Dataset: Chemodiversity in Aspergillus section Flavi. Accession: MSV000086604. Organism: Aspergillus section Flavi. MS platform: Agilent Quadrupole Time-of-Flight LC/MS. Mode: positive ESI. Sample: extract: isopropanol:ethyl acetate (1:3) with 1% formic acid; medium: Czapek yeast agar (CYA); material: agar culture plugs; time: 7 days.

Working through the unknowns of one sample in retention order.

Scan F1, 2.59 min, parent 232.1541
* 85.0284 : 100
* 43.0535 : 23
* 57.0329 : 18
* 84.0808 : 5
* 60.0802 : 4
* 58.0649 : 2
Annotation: Composition C11H22NO4+; not identified further. Class: Fatty Acyls. A better scan would help confirm this. Estimated probability 0.98.
Peak formulas, by exact mass: 43.0535 C3H7+; 57.0329 C3H5O+; 84.0808 C5H10N+; 85.0284 C4H5O2+

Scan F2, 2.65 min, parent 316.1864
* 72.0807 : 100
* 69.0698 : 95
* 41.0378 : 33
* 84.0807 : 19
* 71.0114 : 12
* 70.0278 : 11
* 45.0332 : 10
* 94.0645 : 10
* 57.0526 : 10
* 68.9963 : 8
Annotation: C14H26N3O5+; most likely C14H25N3O5 as [M+H]+. No structure assigned. Class: Carboxylic acids and derivatives. Estimated probability 0.86.
Peak formulas, by exact mass: 41.0378 C3H5+; 45.0332 C2H5O+; 68.9963 C3HO2+; 69.0698 C5H9+; 70.0278 C3H4NO+; 72.0807 C4H10N+; 84.0807 C5H10N+; 94.0645 C6H8N+
Ranked candidates for C14H25N3O5 [M+H]+: CC(C)CC(NC(=O)C1OC1C(=O)O)C(=O)NCCCCN 0.44; CCC(C)C(NC(=O)C1OC1C(=O)O)C(=O)NCCCCN 0.26; not listed 0.30

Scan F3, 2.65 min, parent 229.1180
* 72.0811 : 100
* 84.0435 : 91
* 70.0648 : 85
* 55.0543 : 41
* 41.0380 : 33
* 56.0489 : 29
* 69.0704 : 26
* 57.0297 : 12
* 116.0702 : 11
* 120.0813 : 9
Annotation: C10H17N2O4+; most likely C10H16N2O4 as [M+H]+. No structure assigned. Class: Carboxylic acids and derivatives. Estimated probability 0.74.
Peak formulas, by exact mass: 41.0380 C3H5+; 55.0543 C4H7+; 56.0489 C3H6N+; 69.0704 C5H9+; 70.0648 C4H8N+; 72.0811 C4H10N+; 84.0435 C4H6NO+; 116.0702 C5H10NO2+; 120.0813 C8H10N+
Ranked candidates: H-glu-val-oh, CC(C)C(NC(=O)C(N)CCC(=O)O)C(=O)O as [M+H-H2O]+ 0.07; 3-(3,6-dioxo-5-propan-2-ylpiperazin-2-yl)propanoic acid, CC(C)C1NC(=O)C(CCC(=O)O)NC1=O as [M+H]+ 0.05; Pyroglutamylvaline, CC(C)C(NC(=O)C1CCC(=O)N1)C(=O)O as [M+H]+ 0.04; not listed 0.84

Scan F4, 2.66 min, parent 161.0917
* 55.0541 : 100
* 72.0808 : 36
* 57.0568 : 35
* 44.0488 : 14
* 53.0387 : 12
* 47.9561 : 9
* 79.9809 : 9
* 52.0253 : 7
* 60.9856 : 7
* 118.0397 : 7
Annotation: [M+H]+ of C6H12N2O3, probably N-carbamoyl-valine, CC(C)C(NC(N)=O)C(=O)O. Class: Carboxylic acids and derivatives. Estimated probability 0.76.
Peak formulas, by exact mass: 44.0488 C2H6N+; 53.0387 C4H5+; 55.0541 C4H7+; 72.0808 C4H10N+ valine immonium
Ranked candidates for C6H12N2O3 [M+H]+: N-carbamoyl-valine, CC(C)C(NC(N)=O)C(=O)O 0.76; not listed 0.24

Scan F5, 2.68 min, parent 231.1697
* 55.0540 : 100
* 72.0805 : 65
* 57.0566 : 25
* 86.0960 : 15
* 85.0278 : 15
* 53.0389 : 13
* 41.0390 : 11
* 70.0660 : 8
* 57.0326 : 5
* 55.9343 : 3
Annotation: [M+H]+ of C11H22N2O3; a weak lead is Valylleucine, CC(C)CC(NC(=O)C(N)C(C)C)C(=O)O or something close to it. Class: Carboxylic acids and derivatives. Estimated probability 0.58.
Peak formulas, by exact mass: 41.0390 C3H5+; 53.0389 C4H5+; 55.0540 C4H7+; 57.0326 C3H5O+; 72.0805 C4H10N+; 85.0278 C4H5O2+; 86.0960 C5H12N+
Ranked candidates for C11H22N2O3 [M+H]+: Valylleucine, CC(C)CC(NC(=O)C(N)C(C)C)C(=O)O 0.58; ValylIsoleucine, CCC(C)C(NC(=O)C(N)C(C)C)C(=O)O 0.04; not listed 0.38

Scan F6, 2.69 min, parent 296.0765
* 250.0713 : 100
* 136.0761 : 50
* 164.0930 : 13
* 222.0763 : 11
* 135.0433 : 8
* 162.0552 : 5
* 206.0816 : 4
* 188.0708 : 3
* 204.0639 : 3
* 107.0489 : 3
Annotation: Tentatively O=C(O)C(Cc1ccc(O)cc1)NC(=O)C1OC1C(=O)O (C13H13NO7, [M+H]+). A better scan would help confirm this. Estimated probability 0.53.
Peak formulas, by exact mass: 135.0433 C8H7O2+; 136.0761 C8H10NO+; 162.0552 C9H8NO2+; 222.0763 C11H12NO4+ loss of C2H2O3; 250.0713 C12H12NO5+ loss of CH2O2
Ranked candidates for C13H13NO7 [M+H]+: O=C(O)C(Cc1ccc(O)cc1)NC(=O)C1OC1C(=O)O 0.53; not listed 0.47

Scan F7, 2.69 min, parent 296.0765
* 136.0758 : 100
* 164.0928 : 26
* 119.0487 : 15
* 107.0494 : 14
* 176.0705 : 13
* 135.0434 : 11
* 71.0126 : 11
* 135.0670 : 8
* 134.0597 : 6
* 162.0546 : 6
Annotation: Tentatively O=C(O)C(Cc1ccc(O)cc1)NC(=O)C1OC1C(=O)O (C13H13NO7, [M+H]+). Estimated probability 0.57.
Peak formulas, by exact mass: 71.0126 C3H3O2+; 107.0494 C7H7O+; 119.0487 C8H7O+; 134.0597 C8H8NO+; 135.0434 C8H7O2+; 136.0758 C8H10NO+; 162.0546 C9H8NO2+; 176.0705 C10H10NO2+
Ranked candidates for C13H13NO7 [M+H]+: O=C(O)C(Cc1ccc(O)cc1)NC(=O)C1OC1C(=O)O 0.57; not listed 0.43

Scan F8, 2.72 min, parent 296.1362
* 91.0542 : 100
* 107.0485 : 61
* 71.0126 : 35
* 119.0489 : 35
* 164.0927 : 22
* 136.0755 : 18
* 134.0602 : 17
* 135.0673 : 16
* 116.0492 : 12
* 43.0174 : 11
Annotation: Ion formula probably C12H18N5O4+. A better scan would help confirm this. Estimated probability 0.60.
Peak formulas, by exact mass: 43.0174 C2H3O+; 71.0126 C3H3O2+; 91.0542 C7H7+; 107.0485 C7H7O+; 116.0492 C8H6N+; 119.0489 C8H7O+; 134.0602 C8H8NO+; 135.0673 C8H9NO+•; 136.0755 C8H10NO+; 164.0927 C7H10N5+
Ranked candidates for C12H17N5O4 [M+H]+: N6,N6-Dimethyladenosine, CN(C)c1ncnc2c1ncn2C1OC(CO)C(O)C1O 0.30; not listed 0.70

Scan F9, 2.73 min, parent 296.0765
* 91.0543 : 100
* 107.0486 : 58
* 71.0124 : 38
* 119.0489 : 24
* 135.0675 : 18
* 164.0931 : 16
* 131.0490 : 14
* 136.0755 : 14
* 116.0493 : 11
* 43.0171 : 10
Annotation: C13H14NO7+; most likely C13H13NO7 as [M+H]+. No structure assigned. Estimated probability 0.83.
Peak formulas, by exact mass: 43.0171 C2H3O+; 71.0124 C3H3O2+; 91.0543 C7H7+; 107.0486 C7H7O+; 116.0493 C8H6N+; 119.0489 C8H7O+; 131.0490 C9H7O+; 135.0675 C8H9NO+•; 136.0755 C8H10NO+
Ranked candidates for C13H13NO7 [M+H]+: O=C(O)C(Cc1ccc(O)cc1)NC(=O)C1OC1C(=O)O 0.13; not listed 0.87

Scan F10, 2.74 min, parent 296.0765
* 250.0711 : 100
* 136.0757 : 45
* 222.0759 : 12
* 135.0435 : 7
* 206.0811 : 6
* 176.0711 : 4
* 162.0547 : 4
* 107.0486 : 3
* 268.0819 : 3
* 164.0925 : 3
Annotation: Tentatively O=C(O)C(Cc1ccc(O)cc1)NC(=O)C1OC1C(=O)O (C13H13NO7, [M+H]+). A better scan would help confirm this. Estimated probability 0.53.
Peak formulas, by exact mass: 135.0435 C8H7O2+; 136.0757 C8H10NO+; 176.0711 C10H10NO2+; 206.0811 C11H12NO3+ loss of C2H2O4; 222.0759 C11H12NO4+ loss of C2H2O3; 250.0711 C12H12NO5+ loss of CH2O2
Ranked candidates for C13H13NO7 [M+H]+: O=C(O)C(Cc1ccc(O)cc1)NC(=O)C1OC1C(=O)O 0.53; not listed 0.47

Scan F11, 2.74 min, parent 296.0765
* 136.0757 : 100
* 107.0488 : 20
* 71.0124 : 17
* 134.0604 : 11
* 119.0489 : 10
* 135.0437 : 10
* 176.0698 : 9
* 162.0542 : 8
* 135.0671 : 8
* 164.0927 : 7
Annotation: Tentatively O=C(O)C(Cc1ccc(O)cc1)NC(=O)C1OC1C(=O)O (C13H13NO7, [M+H]+). Estimated probability 0.58.
Peak formulas, by exact mass: 71.0124 C3H3O2+; 107.0488 C7H7O+; 119.0489 C8H7O+; 134.0604 C8H8NO+; 135.0437 C8H7O2+; 136.0757 C8H10NO+; 162.0542 C9H8NO2+; 176.0698 C10H10NO2+
Ranked candidates for C13H13NO7 [M+H]+: O=C(O)C(Cc1ccc(O)cc1)NC(=O)C1OC1C(=O)O 0.58; not listed 0.42

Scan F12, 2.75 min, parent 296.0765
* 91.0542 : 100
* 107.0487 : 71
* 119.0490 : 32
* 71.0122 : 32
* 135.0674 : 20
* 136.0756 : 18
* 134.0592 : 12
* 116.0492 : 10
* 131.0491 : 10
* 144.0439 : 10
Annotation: C13H14NO7+; most likely C13H13NO7 as [M+H]+. No structure assigned. Estimated probability 0.84.
Peak formulas, by exact mass: 71.0122 C3H3O2+; 91.0542 C7H7+; 107.0487 C7H7O+; 116.0492 C8H6N+; 119.0490 C8H7O+; 131.0491 C9H7O+; 134.0592 C8H8NO+; 135.0674 C8H9NO+•; 136.0756 C8H10NO+; 144.0439 C9H6NO+
Ranked candidates for C13H13NO7 [M+H]+: O=C(O)C(Cc1ccc(O)cc1)NC(=O)C1OC1C(=O)O 0.13; not listed 0.87

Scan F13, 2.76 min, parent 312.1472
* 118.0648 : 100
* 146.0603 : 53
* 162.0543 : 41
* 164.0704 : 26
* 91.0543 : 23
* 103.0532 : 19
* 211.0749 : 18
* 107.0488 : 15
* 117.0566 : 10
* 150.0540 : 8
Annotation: Small ions: 118.0648 C8H8N+, 103.0532 C8H7+, 91.0543 C7H7+.

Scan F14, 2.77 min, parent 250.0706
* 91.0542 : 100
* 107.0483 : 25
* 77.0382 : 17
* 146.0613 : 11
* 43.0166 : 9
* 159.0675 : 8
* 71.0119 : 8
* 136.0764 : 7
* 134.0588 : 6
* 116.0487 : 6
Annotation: Composition C12H12NO5+; not identified further. A better scan would help confirm this. Estimated probability 0.94.
Peak formulas, by exact mass: 71.0119 C3H3O2+; 77.0382 C6H5+; 91.0542 C7H7+; 107.0483 C7H7O+; 116.0487 C8H6N+; 134.0588 C8H8NO+

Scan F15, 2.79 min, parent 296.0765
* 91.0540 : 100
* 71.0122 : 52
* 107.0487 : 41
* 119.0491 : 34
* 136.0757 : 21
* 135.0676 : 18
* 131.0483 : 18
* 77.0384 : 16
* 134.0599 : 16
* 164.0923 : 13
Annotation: C13H14NO7+; most likely C13H13NO7 as [M+H]+. No structure assigned. Estimated probability 0.83.
Peak formulas, by exact mass: 71.0122 C3H3O2+; 77.0384 C6H5+; 91.0540 C7H7+; 107.0487 C7H7O+; 119.0491 C8H7O+; 131.0483 C9H7O+; 134.0599 C8H8NO+; 135.0676 C8H9NO+•; 136.0757 C8H10NO+
Ranked candidates for C13H13NO7 [M+H]+: O=C(O)C(Cc1ccc(O)cc1)NC(=O)C1OC1C(=O)O 0.13; not listed 0.87

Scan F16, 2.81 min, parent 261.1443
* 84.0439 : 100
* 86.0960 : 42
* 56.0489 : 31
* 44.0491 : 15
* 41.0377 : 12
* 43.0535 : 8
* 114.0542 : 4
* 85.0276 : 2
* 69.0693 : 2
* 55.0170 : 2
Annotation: Likely gamma-Glutamylleucine, CC(C)CC(NC(=O)CCC(N)C(=O)O)C(=O)O or a close isomer (C11H20N2O5, [M+H]+). Class: Carboxylic acids and derivatives. Estimated probability 0.71.
Peak formulas, by exact mass: 41.0377 C3H5+; 43.0535 C3H7+; 44.0491 C2H6N+; 56.0489 C3H6N+; 84.0439 C4H6NO+; 86.0960 C5H12N+
Ranked candidates for C11H20N2O5 [M+H]+: gamma-Glutamylleucine, CC(C)CC(NC(=O)CCC(N)C(=O)O)C(=O)O 0.22; Glu-Leu, CC(C)CC(NC(=O)C(N)CCC(=O)O)C(=O)O 0.08; not listed 0.70

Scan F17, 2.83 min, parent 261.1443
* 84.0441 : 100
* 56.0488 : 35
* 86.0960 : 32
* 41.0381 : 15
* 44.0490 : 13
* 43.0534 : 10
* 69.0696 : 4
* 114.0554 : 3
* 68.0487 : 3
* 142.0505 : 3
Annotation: Likely gamma-Glutamylleucine, CC(C)CC(NC(=O)CCC(N)C(=O)O)C(=O)O or a close isomer (C11H20N2O5, [M+H]+). Class: Carboxylic acids and derivatives. Estimated probability 0.71.
Peak formulas, by exact mass: 41.0381 C3H5+; 43.0534 C3H7+; 44.0490 C2H6N+; 56.0488 C3H6N+; 69.0696 C5H9+; 84.0441 C4H6NO+; 86.0960 C5H12N+
Ranked candidates for C11H20N2O5 [M+H]+: gamma-Glutamylleucine, CC(C)CC(NC(=O)CCC(N)C(=O)O)C(=O)O 0.31; Glu-Leu, CC(C)CC(NC(=O)C(N)CCC(=O)O)C(=O)O 0.08; 2-[[(4S)-4-amino-4-carboxybutanoyl]amino]hexanoic acid, CCCCC(NC(=O)CCC(N)C(=O)O)C(=O)O 0.03; not listed 0.58

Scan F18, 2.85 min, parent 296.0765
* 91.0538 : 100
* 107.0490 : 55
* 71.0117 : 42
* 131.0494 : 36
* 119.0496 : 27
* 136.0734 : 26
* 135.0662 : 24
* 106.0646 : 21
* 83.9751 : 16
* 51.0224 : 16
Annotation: C13H14NO7+; most likely C13H13NO7 as [M+H]+. No structure assigned. Estimated probability 0.81.
Peak formulas, by exact mass: 51.0224 C4H3+; 71.0117 C3H3O2+; 91.0538 C7H7+; 106.0646 C7H8N+; 107.0490 C7H7O+; 119.0496 C8H7O+; 131.0494 C9H7O+
Ranked candidates for C13H13NO7 [M+H]+: O=C(O)C(Cc1ccc(O)cc1)NC(=O)C1OC1C(=O)O 0.12; not listed 0.88

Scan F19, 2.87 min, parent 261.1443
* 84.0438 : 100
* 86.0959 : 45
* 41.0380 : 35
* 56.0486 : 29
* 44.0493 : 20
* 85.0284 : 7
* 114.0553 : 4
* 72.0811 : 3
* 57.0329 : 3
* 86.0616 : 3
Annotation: [M+H]+ of C11H20N2O5; a weak lead is gamma-Glutamylleucine, CC(C)CC(NC(=O)CCC(N)C(=O)O)C(=O)O or something close to it. Class: Carboxylic acids and derivatives. Estimated probability 0.64.
Peak formulas, by exact mass: 41.0380 C3H5+; 44.0493 C2H6N+; 56.0486 C3H6N+; 84.0438 C4H6NO+; 85.0284 C4H5O2+; 86.0959 C5H12N+; 114.0553 C5H8NO2+
Ranked candidates for C11H20N2O5 [M+H]+: gamma-Glutamylleucine, CC(C)CC(NC(=O)CCC(N)C(=O)O)C(=O)O 0.19; Glu-Leu, CC(C)CC(NC(=O)C(N)CCC(=O)O)C(=O)O 0.07; 2-[[(4S)-4-amino-4-carboxybutanoyl]amino]hexanoic acid, CCCCC(NC(=O)CCC(N)C(=O)O)C(=O)O 0.06; gamma-Glu-Ile, CCC(C)C(NC(=O)CCC(N)C(=O)O)C(=O)O 0.06; Leu-Glu, CC(C)CC(N)C(=O)NC(CCC(=O)O)C(=O)O 0.03; not listed 0.59

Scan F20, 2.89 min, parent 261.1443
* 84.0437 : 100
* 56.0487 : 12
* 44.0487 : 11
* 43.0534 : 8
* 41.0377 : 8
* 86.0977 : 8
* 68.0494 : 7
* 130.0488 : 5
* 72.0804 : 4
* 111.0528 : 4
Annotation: Ion formula probably C11H21N2O5+. Estimated probability 0.81.
Peak formulas, by exact mass: 41.0377 C3H5+; 43.0534 C3H7+; 44.0487 C2H6N+; 56.0487 C3H6N+; 68.0494 C4H6N+; 72.0804 C4H10N+; 84.0437 C4H6NO+; 130.0488 C5H8NO3+

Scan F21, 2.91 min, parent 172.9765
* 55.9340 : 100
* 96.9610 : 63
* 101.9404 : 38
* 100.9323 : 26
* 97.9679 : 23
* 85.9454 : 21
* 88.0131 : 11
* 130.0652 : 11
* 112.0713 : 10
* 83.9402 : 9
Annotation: Likely inorganic or metal-containing ion. Estimated probability 0.80.

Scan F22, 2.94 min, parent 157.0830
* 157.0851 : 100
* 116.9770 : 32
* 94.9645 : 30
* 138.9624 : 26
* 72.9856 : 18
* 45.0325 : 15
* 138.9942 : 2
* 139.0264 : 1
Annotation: Likely inorganic or metal-containing ion. A better scan would help confirm this. Estimated probability 0.78.

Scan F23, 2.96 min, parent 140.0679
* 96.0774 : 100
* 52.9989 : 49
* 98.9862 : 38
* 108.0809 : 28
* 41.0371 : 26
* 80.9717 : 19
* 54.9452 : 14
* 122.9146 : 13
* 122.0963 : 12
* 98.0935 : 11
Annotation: Ion formula probably C5H11NNaO2+. A better scan would help confirm this. Some main peaks are unassigned, so the spectrum may be mixed.

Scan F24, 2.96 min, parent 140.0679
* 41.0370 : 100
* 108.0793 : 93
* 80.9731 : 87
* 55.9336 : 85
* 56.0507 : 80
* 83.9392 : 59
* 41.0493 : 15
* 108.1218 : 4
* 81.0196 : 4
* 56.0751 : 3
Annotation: Ion formula probably C5H11NNaO2+. A better scan would help confirm this. Some main peaks are unassigned, so the spectrum may be mixed.

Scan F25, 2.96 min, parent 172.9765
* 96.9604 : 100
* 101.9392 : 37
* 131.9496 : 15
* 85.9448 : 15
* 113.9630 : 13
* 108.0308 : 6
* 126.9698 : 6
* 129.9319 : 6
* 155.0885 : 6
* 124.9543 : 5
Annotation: Likely inorganic or metal-containing ion. Estimated probability 0.80.

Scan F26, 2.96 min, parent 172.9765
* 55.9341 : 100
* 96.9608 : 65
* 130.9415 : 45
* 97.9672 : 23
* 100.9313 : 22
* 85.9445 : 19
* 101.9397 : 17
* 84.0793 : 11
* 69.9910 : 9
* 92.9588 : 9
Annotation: Likely inorganic or metal-containing ion. Estimated probability 0.80.

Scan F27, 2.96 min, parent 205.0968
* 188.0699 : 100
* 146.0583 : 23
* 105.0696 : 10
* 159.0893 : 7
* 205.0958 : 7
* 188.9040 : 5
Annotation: [M+H]+ of C11H12N2O2, probably Tryptophan, NC(Cc1c[nH]c2ccccc12)C(=O)O. Class: Indoles and derivatives. A better scan would help confirm this. Estimated probability 0.79.
Peak formulas, by exact mass: 105.0696 C8H9+; 188.0699 C11H10NO2+ loss of NH3; 205.0958 C11H13N2O2+ (precursor)
Ranked candidates for C11H12N2O2 [M+H]+: Tryptophan, NC(Cc1c[nH]c2ccccc12)C(=O)O 0.79; not listed 0.21

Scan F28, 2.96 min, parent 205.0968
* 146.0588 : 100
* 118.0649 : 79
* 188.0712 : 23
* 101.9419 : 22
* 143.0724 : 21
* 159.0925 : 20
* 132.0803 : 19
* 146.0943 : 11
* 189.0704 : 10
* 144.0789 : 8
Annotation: [M+H]+ of C11H12N2O2, probably Tryptophan, NC(Cc1c[nH]c2ccccc12)C(=O)O. Class: Indoles and derivatives. A better scan would help confirm this. Estimated probability 0.76.
Peak formulas, by exact mass: 118.0649 C8H8N+ from *c1c[nH]c2ccccc12; 132.0803 C9H10N+ from *Cc1c[nH]c2ccccc12; 143.0724 C10H9N+•; 146.0588 C9H8NO+ loss of C2H5NO; 188.0712 C11H10NO2+ loss of NH3
Ranked candidates for C11H12N2O2 [M+H]+: Tryptophan, NC(Cc1c[nH]c2ccccc12)C(=O)O 0.76; not listed 0.24

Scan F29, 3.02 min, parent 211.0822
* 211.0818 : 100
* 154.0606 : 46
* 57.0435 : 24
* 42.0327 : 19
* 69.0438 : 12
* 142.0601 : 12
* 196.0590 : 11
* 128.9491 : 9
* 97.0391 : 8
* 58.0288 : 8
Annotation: C8H11N4O3+; most likely C8H10N4O3 as [M+H]+. No structure assigned. Class: Imidazopyrimidines. A better scan would help confirm this. Estimated probability 0.93.
Peak formulas, by exact mass: 58.0288 C2H4NO+; 69.0438 C3H5N2+; 97.0391 C4H5N2O+; 142.0601 C5H8N3O2+ loss of C3H3NO; 154.0606 C6H8N3O2+ loss of C2H3NO; 196.0590 C7H8N4O3+•; 211.0818 C8H11N4O3+ (precursor)
Ranked candidates for C8H10N4O3 [M+H]+: 1,3,9-trimethyluric acid, Cn1c(=O)c2[nH]c(=O)n(C)c2n(C)c1=O 0.27; 1,3,7-trimethyluric acid, Cn1c(=O)c2c(nc(O)n2C)n(C)c1=O 0.18; 1,7,9-trimethyl-3H-purine-2,6,8-trione, Cn1c(=O)[nH]c2c(c1=O)n(C)c(=O)n2C 0.05; not listed 0.50

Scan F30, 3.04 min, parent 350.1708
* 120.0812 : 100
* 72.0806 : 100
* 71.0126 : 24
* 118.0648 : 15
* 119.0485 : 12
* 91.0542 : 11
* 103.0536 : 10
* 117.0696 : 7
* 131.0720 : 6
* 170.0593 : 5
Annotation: [M+H]+ of C17H23N3O5, probably Cathestatin A, NCCCCNC(=O)C(Cc1ccccc1)NC(=O)C1OC1C(=O)O. Class: Carboxylic acids and derivatives. Estimated probability 0.71.
Peak formulas, by exact mass: 71.0126 C3H3O2+; 72.0806 C4H10N+ from *CCCCN; 91.0542 C7H7+ benzyl/tropylium; 103.0536 C8H7+; 117.0696 C9H9+; 118.0648 C8H8N+; 119.0485 C8H7O+; 120.0812 C8H10N+ phenylalanine immonium; 170.0593 C11H8NO+
Ranked candidates for C17H23N3O5 [M+H]+: Cathestatin A, NCCCCNC(=O)C(Cc1ccccc1)NC(=O)C1OC1C(=O)O 0.71; not listed 0.29

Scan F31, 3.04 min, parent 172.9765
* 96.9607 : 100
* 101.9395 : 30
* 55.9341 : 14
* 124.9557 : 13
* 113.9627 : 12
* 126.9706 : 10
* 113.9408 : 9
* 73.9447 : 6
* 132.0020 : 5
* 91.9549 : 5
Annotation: Likely inorganic or metal-containing ion. Estimated probability 0.80.

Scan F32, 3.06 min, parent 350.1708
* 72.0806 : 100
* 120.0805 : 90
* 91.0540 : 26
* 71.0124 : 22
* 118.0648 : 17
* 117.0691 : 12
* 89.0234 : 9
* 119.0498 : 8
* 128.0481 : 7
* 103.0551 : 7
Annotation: [M+H]+ of C17H23N3O5, probably Cathestatin A, NCCCCNC(=O)C(Cc1ccccc1)NC(=O)C1OC1C(=O)O. Estimated probability 0.71.
Peak formulas, by exact mass: 71.0124 C3H3O2+; 72.0806 C4H10N+ from *CCCCN; 89.0234 C3H5O3+; 91.0540 C7H7+ benzyl/tropylium; 117.0691 C9H9+; 118.0648 C8H8N+; 119.0498 C8H7O+; 120.0805 C8H10N+ phenylalanine immonium
Ranked candidates for C17H23N3O5 [M+H]+: Cathestatin A, NCCCCNC(=O)C(Cc1ccccc1)NC(=O)C1OC1C(=O)O 0.71; not listed 0.29

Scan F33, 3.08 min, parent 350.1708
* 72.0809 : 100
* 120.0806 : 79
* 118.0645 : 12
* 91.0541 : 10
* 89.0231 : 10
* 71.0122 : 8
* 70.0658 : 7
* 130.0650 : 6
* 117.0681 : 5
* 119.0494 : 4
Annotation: [M+H]+ of C17H23N3O5, probably Cathestatin A, NCCCCNC(=O)C(Cc1ccccc1)NC(=O)C1OC1C(=O)O. Class: Carboxylic acids and derivatives. Estimated probability 0.73.
Peak formulas, by exact mass: 70.0658 C4H8N+; 71.0122 C3H3O2+; 72.0809 C4H10N+ from *CCCCN; 89.0231 C3H5O3+; 91.0541 C7H7+ benzyl/tropylium; 118.0645 C8H8N+; 119.0494 C8H7O+; 120.0806 C8H10N+ phenylalanine immonium; 130.0650 C9H8N+
Ranked candidates for C17H23N3O5 [M+H]+: Cathestatin A, NCCCCNC(=O)C(Cc1ccccc1)NC(=O)C1OC1C(=O)O 0.73; not listed 0.27

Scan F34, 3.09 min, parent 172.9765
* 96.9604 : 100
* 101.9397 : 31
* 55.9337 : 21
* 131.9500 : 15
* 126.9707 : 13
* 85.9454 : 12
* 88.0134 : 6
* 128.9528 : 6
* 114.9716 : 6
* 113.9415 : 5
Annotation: Likely inorganic or metal-containing ion. Estimated probability 0.80.
